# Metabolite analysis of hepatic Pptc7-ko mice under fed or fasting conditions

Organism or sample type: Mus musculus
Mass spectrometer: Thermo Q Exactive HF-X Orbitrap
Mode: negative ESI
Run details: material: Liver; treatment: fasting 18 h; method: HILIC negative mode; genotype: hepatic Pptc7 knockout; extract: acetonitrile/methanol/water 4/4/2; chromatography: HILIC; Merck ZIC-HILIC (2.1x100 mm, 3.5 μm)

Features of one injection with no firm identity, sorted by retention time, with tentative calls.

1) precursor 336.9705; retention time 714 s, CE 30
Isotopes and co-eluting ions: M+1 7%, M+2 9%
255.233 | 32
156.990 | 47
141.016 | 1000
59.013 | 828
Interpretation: Probably not a sample metabolite as such: salt cluster ion, C8H12O8NaK2-.

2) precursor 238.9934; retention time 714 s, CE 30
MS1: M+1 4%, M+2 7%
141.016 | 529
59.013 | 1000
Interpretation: Probably not a sample metabolite as such: salt cluster ion, C4H9O8PNa-.

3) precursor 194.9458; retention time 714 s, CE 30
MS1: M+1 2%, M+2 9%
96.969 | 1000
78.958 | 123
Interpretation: Reads as inorganic or metal-containing ion. A better scan would help confirm this.

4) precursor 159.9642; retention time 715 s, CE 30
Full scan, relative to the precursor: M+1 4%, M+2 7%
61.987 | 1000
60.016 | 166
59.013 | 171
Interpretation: Probably not a sample metabolite as such: salt cluster ion, C2H3NO5K-.

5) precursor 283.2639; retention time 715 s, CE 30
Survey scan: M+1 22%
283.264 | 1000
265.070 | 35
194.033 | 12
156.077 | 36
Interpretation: Tentative composition C18H35O2-.

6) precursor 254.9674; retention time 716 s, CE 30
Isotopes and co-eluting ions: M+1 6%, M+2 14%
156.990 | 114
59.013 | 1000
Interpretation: Probably not a sample metabolite as such: salt cluster ion, C6H9O6K2-.

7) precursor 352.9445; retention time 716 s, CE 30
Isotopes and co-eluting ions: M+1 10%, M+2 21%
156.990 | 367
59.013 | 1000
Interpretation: Probably not a sample metabolite as such: salt cluster ion, C6H12O10PK2-.

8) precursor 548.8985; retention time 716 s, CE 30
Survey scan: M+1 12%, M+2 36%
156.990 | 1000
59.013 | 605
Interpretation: Probably not a sample metabolite as such: salt cluster ion, C6H8O14F6P2Na3-.
